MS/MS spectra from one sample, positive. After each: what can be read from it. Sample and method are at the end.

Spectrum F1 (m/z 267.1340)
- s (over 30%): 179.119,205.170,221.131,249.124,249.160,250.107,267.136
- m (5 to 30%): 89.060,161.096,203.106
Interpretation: Composition C13H19N2O4+; not identified further. A better scan would help confirm this. Confidence 0.96. RT = 216 s.
Peak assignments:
267.136 precursor
250.107 C13H16NO4+
249.124 C13H17N2O3+
179.119 C10H15N2O+
161.096 C11H13O+
89.060 C4H9O2+

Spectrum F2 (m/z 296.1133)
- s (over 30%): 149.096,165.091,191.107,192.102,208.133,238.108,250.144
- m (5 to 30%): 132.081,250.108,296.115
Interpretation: Tentative composition C14H18NO6+. Confidence 0.52. RT = 195 s.
Peak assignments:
296.115 precursor
250.108 C13H16NO4+
238.108 C12H16NO4+
208.133 C12H18NO2+
192.102 C11H14NO2+
191.107 C12H15O2+
165.091 C10H13O2+
149.096 C10H13O+
132.081 C9H10N+

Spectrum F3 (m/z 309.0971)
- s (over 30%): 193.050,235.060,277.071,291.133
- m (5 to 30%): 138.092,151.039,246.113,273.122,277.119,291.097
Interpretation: C15H17O7+; most likely C15H16O7 as [M+H]+. No structure assigned. Confidence 0.85. RT = 195 s.
Peak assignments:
277.071 C14H13O6+
235.060 C12H11O5+
193.050 C10H9O4+
151.039 C8H7O3+

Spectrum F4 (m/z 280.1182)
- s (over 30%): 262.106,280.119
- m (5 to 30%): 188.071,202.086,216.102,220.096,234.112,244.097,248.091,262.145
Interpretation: Composition C14H18NO5+; not identified further. RT = 163 s

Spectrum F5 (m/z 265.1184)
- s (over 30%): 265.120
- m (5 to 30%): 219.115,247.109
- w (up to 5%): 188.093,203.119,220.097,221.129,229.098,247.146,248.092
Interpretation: Composition C13H17N2O4+; not identified further. RT = 90 s

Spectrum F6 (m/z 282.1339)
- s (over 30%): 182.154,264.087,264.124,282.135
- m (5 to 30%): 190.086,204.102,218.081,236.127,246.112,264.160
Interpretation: C14H20NO5+; most likely C14H19NO5 as [M+H]+. No structure assigned. Confidence 0.86. RT = 180 s.
Peak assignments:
282.135 precursor
264.124 C14H18NO4+
246.112 C14H16NO3+
236.127 C13H18NO3+
218.081 C12H12NO3+
204.102 C12H14NO2+
190.086 C11H12NO2+
182.154 C11H20NO+

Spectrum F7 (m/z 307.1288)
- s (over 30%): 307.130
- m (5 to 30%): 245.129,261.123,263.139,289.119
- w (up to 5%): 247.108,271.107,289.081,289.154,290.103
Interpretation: Composition C15H19N2O5+; not identified further. A better scan would help confirm this. Confidence 0.98. RT = 141 s.
Peak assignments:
307.130 precursor
290.103 C15H16NO5+
289.119 C15H17N2O4+
271.107 C15H15N2O3+
263.139 C14H19N2O3+
261.123 C14H17N2O3+
247.108 C13H15N2O3+
245.129 C14H17N2O2+

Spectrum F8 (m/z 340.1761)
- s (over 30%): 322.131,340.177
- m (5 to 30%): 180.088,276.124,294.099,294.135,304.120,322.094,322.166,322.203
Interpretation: Tentative composition C17H26NO6+. Another ion of the same compound would help confirm this. RT = 188 s

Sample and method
Source given for the study: environmental samples
Instrument: Q Exactive
Run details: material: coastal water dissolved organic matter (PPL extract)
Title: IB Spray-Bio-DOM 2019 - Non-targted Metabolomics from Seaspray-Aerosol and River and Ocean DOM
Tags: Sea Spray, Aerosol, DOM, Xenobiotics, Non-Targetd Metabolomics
